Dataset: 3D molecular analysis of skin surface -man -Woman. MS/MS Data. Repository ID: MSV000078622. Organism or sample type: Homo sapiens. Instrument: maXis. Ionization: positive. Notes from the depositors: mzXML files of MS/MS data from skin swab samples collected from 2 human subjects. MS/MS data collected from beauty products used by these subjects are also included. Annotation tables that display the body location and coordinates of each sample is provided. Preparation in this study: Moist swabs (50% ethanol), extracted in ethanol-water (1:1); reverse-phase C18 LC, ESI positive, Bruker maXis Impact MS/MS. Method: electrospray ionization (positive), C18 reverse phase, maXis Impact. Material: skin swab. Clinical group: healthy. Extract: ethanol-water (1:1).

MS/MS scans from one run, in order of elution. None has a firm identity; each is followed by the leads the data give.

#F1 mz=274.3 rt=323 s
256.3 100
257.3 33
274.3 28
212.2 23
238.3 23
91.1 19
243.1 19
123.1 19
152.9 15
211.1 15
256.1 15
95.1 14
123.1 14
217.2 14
Tentative composition C16H36NO2+.

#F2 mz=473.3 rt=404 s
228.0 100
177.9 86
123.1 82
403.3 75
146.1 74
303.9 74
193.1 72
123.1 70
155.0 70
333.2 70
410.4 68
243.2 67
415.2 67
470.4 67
Tentative composition C24H50NaO7+. Another ion of the same compound would help confirm this.

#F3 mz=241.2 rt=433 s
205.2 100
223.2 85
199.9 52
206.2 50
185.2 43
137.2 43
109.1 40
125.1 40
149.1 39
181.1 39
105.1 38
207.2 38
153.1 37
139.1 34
The ion is C15H29O2+.

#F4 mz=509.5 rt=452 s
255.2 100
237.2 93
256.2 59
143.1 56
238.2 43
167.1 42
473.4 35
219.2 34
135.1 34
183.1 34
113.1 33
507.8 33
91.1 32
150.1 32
Tentative composition C32H61O4+.
